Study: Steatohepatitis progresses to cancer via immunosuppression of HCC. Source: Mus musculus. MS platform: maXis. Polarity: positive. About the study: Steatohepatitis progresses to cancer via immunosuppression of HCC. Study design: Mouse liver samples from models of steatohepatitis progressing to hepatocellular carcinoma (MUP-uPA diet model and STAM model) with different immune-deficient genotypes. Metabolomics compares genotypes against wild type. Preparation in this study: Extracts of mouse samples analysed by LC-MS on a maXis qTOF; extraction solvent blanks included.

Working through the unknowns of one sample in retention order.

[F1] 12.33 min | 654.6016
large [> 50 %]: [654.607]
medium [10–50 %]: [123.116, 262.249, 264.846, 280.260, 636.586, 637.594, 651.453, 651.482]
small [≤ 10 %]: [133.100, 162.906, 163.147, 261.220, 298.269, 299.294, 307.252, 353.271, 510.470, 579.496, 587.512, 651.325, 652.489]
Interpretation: Small ions: 163.147 C12H19+, 123.116 C9H15+.

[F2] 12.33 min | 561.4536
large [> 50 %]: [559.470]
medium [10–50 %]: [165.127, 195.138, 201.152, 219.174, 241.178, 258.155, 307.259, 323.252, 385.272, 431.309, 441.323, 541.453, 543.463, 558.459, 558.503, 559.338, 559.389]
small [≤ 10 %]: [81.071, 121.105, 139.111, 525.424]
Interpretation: Small ions: 81.071 C6H9+.

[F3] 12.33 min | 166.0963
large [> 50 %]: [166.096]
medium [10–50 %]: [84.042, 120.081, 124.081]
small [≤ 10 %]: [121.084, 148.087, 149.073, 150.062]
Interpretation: Best ion formula, uncertain: C8H12N3O+. This scan alone may not settle the call.

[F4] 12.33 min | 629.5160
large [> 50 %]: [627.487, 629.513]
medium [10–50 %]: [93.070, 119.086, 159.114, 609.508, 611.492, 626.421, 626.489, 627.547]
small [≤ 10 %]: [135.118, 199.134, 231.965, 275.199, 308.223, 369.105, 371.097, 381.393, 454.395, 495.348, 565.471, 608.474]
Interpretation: Neutral losses: HF to 609.508. Small ions: 119.086 C9H11+, 93.070 C7H9+.

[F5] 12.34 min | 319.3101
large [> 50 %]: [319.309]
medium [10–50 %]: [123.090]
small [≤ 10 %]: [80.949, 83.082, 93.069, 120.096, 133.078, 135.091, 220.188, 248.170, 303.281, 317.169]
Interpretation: Best ion formula, uncertain: C21H39N2+.

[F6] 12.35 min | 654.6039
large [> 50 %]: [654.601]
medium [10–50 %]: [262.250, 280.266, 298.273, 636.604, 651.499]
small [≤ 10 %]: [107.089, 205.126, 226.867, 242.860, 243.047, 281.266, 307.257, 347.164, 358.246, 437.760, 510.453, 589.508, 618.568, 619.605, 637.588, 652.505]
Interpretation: Best ion formula, uncertain: C40H80NO5+. This scan alone may not settle the call.

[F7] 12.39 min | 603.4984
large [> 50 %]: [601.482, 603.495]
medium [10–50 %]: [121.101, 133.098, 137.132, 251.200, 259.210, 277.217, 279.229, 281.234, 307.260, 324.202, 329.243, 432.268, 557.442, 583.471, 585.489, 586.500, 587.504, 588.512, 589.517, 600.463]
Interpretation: Best ion formula, uncertain: C38H67O5+. This scan alone may not settle the call.

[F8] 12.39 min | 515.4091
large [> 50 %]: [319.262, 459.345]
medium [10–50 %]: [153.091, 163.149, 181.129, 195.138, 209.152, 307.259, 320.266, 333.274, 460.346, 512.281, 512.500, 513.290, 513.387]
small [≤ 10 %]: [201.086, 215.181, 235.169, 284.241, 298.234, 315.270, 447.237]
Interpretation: Best ion formula, uncertain: C33H55O4+. This scan alone may not settle the call. (p = 0.89).
Assigned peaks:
  m/z 153.091 C9H13O2+
  m/z 195.138 C12H19O2+
  m/z 209.152 C13H21O2+
  m/z 235.169 C15H23O2+
  m/z 319.262 C21H35O2+
  m/z 459.345 C29H47O4+ (loss of C4H8)

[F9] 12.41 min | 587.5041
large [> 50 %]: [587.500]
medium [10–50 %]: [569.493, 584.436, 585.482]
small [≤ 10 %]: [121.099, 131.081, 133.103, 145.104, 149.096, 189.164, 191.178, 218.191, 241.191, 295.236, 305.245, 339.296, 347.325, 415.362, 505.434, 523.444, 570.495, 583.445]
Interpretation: Best ion formula, uncertain: C38H67O4+. This scan alone may not settle the call.

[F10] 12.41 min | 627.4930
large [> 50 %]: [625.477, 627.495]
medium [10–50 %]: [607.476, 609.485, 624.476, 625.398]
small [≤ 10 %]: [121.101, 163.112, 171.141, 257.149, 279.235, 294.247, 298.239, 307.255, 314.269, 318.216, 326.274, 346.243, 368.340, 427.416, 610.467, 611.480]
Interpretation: Best ion formula, uncertain: C40H67O5+. This scan alone may not settle the call.

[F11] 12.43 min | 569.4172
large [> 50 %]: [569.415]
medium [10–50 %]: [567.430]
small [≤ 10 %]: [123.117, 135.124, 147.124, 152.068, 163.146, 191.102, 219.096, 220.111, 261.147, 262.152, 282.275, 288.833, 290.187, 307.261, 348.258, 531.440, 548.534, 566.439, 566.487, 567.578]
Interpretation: Small ions: 147.124 C5H15N4O+, 123.117 C9H15+.

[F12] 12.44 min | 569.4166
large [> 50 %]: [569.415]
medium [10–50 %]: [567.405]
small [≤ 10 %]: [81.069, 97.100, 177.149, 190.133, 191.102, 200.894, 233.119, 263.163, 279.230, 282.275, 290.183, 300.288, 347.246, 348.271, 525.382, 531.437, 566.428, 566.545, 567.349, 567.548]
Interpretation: Small ions: 97.100 C7H13+, 81.069 C6H9+.

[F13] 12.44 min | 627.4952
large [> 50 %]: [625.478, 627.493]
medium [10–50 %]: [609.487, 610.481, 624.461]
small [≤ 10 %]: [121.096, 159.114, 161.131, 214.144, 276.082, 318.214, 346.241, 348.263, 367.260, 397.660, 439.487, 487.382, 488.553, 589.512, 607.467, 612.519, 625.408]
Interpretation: Best ion formula, uncertain: C38H68NaO5+. This ion alone may not settle the call.

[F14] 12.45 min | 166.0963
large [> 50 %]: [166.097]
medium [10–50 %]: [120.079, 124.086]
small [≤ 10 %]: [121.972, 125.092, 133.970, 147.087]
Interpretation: Composition C8H12N3O+; not identified further. This scan alone may not settle the call.

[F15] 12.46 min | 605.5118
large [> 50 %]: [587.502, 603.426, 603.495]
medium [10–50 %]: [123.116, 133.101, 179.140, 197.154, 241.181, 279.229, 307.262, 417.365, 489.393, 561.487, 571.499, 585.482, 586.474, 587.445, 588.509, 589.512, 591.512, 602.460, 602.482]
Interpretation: Best ion formula, uncertain: C38H69O5+.

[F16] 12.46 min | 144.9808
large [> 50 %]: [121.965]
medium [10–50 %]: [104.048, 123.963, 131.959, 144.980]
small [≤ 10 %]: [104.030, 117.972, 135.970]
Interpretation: Likely inorganic or metal-containing ion. (p = 0.80)

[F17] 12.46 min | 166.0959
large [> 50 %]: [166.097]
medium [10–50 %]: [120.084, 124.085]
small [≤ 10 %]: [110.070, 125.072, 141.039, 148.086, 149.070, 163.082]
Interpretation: Likely formula C8H11N3O ([M+H]+, ion C8H12N3O+). (p = 0.90).
Assigned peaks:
  m/z 110.070 C5H8N3+ (loss of C3H4O)
  m/z 124.085 C6H10N3+ (loss of C2H2O)
  m/z 125.072 C6H9N2O+ (loss of C2H3N)
  m/z 148.086 C8H10N3+ (loss of H2O)
  m/z 149.070 C8H9N2O+ (loss of NH3)
  m/z 166.097 C8H12N3O+ precursor
Chance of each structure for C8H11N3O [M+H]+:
  N-(2,4-diaminophenyl)acetamide, CC(=O)Nc1ccc(N)cc1N (10%)
  something else (90%)

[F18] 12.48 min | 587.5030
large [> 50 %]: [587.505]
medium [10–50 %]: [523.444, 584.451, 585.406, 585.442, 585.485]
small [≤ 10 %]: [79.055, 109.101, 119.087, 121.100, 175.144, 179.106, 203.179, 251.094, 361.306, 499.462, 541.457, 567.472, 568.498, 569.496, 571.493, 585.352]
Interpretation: Best ion formula, uncertain: C38H67O4+. This scan alone may not settle the call.

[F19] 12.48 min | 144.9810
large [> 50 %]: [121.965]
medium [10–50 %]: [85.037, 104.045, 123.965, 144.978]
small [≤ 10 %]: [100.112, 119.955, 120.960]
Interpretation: Likely inorganic or metal-containing ion. (p = 0.80)

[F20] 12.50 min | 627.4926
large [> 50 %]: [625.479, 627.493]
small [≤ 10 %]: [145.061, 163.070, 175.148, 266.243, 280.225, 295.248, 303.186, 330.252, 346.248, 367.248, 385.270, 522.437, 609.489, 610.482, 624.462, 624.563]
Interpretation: Best ion formula, uncertain: C38H68NaO5+. This ion alone may not settle the call.

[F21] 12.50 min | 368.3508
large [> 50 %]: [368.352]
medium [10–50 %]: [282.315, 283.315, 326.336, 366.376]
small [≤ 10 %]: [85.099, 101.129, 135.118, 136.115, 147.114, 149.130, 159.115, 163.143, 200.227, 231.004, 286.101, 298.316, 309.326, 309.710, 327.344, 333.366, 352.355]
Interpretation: Composition C23H46NO2+; not identified further.

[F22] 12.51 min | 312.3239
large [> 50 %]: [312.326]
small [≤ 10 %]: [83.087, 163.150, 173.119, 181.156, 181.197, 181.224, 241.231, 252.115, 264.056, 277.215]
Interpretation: Best ion formula, uncertain: C20H42NO+. This scan alone may not settle the call.
